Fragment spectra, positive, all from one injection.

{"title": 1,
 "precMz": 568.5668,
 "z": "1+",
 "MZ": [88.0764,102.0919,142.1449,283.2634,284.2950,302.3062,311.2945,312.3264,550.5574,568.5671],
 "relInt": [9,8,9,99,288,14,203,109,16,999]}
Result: Composition C36H74NO3+; not identified further. Observed at 10.1 min. CE 25.

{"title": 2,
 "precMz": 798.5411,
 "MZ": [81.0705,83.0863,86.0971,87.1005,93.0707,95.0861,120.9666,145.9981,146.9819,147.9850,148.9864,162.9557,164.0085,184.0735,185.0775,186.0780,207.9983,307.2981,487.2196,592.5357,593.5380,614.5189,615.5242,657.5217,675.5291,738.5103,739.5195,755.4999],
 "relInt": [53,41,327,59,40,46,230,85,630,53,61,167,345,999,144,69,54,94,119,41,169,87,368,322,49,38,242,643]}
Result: Ion formula probably C42H82KNO8P+. This ion alone may not settle the call. Observed at 10.1 min. CE 25.

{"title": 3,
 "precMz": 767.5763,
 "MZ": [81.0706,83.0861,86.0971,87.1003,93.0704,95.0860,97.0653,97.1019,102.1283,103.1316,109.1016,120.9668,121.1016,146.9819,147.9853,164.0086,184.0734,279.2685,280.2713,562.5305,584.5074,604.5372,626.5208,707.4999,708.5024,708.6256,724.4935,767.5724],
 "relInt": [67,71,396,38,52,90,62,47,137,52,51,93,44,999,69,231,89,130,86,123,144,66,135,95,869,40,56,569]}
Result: By mass alone: 109.1016 C8H13+, 102.1283 C6H16N+, 97.0653 C6H9O+, 95.0860 C7H11+, 93.0704 C7H9+, 86.0971 C5H12N+, 83.0861 C6H11+, 81.0706 C6H9+. No formula scored well. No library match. Observed at 10.2 min. CE 25.

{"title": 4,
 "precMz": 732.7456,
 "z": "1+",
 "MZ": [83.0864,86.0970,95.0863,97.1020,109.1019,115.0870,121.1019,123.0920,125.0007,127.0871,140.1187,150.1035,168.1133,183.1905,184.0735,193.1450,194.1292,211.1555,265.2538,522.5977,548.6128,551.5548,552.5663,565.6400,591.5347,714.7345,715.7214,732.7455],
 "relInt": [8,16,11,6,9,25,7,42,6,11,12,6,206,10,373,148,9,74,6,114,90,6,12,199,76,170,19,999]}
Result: By mass alone: 123.0920 C7H11N2+, 115.0870 C5H11N2O+. No formula scored well. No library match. Observed at 10.2 min. CE 25.

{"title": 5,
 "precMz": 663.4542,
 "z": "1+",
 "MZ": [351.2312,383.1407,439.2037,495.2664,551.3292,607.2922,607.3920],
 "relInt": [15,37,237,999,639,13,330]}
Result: [M+H]+ of C42H63O4P, probably Tris(2,4-di-tert-butylphenyl)phosphate, CC(C)(C)c1ccc(OP(=O)(Oc2ccc(C(C)(C)C)cc2C(C)(C)C)Oc2ccc(C(C)(C)C)cc2C(C)(C)C)c(C(C)(C)C)c1. Observed at 10.2 min. CE 25.

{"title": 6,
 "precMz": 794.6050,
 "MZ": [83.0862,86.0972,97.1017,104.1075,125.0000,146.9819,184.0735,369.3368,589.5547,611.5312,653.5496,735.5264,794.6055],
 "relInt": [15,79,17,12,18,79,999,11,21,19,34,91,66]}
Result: C46H85NO7P+; most likely C46H84NO7P as [M+H]+. No structure assigned. Class: Glycerophospholipids. A better scan would help confirm this. Estimated probability 0.90. Observed at 10.2 min. CE 25.
Peak formulas, by exact mass: 794.6055 C46H85NO7P+ (precursor); 184.0735 C5H15NO4P+; 86.0972 C5H12N+

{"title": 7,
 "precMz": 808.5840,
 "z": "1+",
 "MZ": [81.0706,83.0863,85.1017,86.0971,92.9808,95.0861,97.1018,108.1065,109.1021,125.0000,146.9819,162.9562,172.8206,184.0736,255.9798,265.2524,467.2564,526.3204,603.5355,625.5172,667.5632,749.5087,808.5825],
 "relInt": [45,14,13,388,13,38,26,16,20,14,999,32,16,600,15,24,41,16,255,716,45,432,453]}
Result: C44H84NNaO8P+; most likely C44H84NO8P as [M+Na]+. No structure assigned. Class: Glycerophospholipids. Estimated probability 0.72. Observed at 10.2 min. CE 25.
Peak formulas, by exact mass: 808.5825 C44H84NNaO8P+ (precursor); 603.5355 C37H72NaO4+; 467.2564 C23H41NaO6P+; 146.9819 C2H5NaO4P+; 86.0971 C5H12N+; 81.0706 C6H9+

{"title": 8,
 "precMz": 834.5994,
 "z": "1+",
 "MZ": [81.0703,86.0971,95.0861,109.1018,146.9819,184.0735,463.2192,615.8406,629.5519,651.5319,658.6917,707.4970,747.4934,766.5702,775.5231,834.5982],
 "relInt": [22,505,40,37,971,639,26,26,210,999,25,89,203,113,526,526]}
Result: C46H86NNaO8P+; most likely C46H86NO8P as [M+Na]+. No structure assigned. Estimated probability 0.80. Observed at 10.2 min. CE 25.
Peak formulas, by exact mass: 834.5982 C46H86NNaO8P+ (precursor); 146.9819 C2H5NaO4P+; 95.0861 C7H11+; 86.0971 C5H12N+

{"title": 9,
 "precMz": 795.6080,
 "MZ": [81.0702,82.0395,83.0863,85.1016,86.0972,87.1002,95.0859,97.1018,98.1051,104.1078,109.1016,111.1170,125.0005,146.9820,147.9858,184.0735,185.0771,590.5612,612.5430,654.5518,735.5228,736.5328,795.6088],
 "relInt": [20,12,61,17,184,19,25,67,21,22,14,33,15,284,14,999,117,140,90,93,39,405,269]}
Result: Likely the lipid PC O-38:5 (C46H84NO7P, [M+H]+). What was isolated is the M+1 isotope of that ion. Estimated probability 0.90. Observed at 10.2 min. CE 25.

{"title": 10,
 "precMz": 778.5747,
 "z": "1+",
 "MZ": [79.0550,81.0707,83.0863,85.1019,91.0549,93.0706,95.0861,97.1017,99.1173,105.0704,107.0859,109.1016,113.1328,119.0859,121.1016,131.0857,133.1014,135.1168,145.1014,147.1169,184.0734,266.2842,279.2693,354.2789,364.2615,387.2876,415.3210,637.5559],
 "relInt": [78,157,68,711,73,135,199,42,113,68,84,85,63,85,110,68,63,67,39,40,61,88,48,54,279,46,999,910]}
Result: Composition C45H81NO7P+; not identified further. Observed at 10.2 min. CE 25.

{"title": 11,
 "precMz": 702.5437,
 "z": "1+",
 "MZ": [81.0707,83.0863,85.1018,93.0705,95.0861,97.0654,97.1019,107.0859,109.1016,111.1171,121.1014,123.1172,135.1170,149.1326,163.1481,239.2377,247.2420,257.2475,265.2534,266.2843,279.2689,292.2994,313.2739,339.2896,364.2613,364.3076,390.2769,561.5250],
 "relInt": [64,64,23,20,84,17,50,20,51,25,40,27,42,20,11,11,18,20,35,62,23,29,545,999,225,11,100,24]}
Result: Composition C39H77NO7P+; not identified further. Observed at 10.3 min. CE 25.

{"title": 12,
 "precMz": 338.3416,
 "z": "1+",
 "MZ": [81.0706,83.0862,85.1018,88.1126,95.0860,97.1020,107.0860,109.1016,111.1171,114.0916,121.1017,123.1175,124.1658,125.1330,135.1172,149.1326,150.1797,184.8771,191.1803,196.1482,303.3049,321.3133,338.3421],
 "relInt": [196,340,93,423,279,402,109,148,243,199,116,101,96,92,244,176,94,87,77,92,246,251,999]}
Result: C22H44NO+; most likely C22H43NO as [M+H]+. No structure assigned. Class: Fatty Acyls. Estimated probability 0.91. Observed at 10.3 min. CE 25.
Peak formulas, by exact mass: 338.3421 C22H44NO+ (precursor); 149.1326 C11H17+; 135.1172 C10H15+; 125.1330 C9H17+; 123.1175 C9H15+; 121.1017 C9H13+; 114.0916 C6H12NO+; 111.1171 C8H15+; 109.1016 C8H13+; 107.0860 C8H11+; 97.1020 C7H13+; 95.0860 C7H11+; 88.1126 C5H14N+; 85.1018 C6H13+; 83.0862 C6H11+; 81.0706 C6H9+

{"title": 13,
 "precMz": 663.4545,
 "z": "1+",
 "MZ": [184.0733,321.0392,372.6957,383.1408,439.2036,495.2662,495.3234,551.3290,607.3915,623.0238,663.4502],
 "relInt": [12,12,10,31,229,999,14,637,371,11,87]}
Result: [M+H]+ of C42H63O4P, probably Tris(2,4-di-tert-butylphenyl)phosphate, CC(C)(C)c1ccc(OP(=O)(Oc2ccc(C(C)(C)C)cc2C(C)(C)C)Oc2ccc(C(C)(C)C)cc2C(C)(C)C)c(C(C)(C)C)c1. Observed at 10.3 min. CE 25.

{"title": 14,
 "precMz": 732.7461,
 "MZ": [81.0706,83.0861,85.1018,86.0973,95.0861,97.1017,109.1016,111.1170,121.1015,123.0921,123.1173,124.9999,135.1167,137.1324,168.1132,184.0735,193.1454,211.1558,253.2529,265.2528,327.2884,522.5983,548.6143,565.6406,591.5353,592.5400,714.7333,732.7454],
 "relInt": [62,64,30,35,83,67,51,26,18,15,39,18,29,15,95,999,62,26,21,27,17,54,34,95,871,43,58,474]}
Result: By mass alone: 109.1016 C8H13+, 97.1017 C7H13+, 95.0861 C7H11+, 83.0861 C6H11+, 81.0706 C6H9+. No formula scored well. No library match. The spectrum may be mixed. Observed at 10.3 min. CE 25.

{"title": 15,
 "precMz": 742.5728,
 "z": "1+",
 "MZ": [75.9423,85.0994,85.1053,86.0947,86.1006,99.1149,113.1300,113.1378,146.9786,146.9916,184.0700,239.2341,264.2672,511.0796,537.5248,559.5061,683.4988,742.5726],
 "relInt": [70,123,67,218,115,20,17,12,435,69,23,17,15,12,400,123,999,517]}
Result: Composition C40H82NNaO7P+; not identified further. This ion alone may not settle the call. Observed at 10.3 min. CE 25.

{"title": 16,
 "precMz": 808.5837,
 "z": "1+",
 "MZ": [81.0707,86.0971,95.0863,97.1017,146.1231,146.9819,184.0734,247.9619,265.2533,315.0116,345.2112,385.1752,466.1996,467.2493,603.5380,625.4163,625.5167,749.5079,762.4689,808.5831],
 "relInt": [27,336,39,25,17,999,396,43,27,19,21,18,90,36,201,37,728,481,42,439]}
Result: C44H84NNaO8P+; most likely C44H84NO8P as [M+Na]+. No structure assigned. Estimated probability 0.72. Observed at 10.3 min. CE 25.
Peak formulas, by exact mass: 808.5831 C44H84NNaO8P+ (precursor); 603.5380 C39H71O4+; 146.9819 C2H5NaO4P+; 86.0971 C5H12N+

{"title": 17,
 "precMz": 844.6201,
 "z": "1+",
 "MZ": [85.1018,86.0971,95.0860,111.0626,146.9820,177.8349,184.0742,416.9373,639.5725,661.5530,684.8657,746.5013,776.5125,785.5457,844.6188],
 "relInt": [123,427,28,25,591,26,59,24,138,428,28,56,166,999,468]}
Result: Ion formula probably C48H88NNaO7P+. Estimated probability 0.83. Observed at 10.3 min. CE 25.
Peak formulas, by exact mass: 844.6188 C48H88NNaO7P+ (precursor); 146.9820 C2H5NaO4P+; 86.0971 C5H12N+; 85.1018 C6H13+

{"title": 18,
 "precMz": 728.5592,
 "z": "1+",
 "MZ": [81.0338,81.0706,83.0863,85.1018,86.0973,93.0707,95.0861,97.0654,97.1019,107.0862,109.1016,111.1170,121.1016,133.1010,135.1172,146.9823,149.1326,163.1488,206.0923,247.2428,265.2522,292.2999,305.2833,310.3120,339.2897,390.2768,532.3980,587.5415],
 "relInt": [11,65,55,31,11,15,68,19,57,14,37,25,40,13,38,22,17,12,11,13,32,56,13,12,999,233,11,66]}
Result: Composition C41H79NO7P+; not identified further. Observed at 10.3 min. CE 25.

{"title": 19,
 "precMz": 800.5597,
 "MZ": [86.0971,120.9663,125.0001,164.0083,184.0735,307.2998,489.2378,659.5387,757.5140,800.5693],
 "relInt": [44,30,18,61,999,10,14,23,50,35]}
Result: Ion formula probably C45H80NNaO7P+. This ion alone may not settle the call. Estimated probability 0.74. The spectrum may be mixed. Observed at 10.4 min. CE 25.
Peak formulas, by exact mass: 800.5693 C45H80NNaO7P+ (precursor); 164.0083 C2H8NNaO4P+; 86.0971 C5H12N+

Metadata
Species: Homo sapiens
MS platform: Thermo Q Exactive Orbitrap
Genotype: STBD1 knockdown (shSTBD1)
Medium: DMEM with 10% fetal bovine serum
Material: renal cancer cells
Extract: methanol-chloroform lipid extraction
Method: positive ion mode
Strain: RCC4
Title: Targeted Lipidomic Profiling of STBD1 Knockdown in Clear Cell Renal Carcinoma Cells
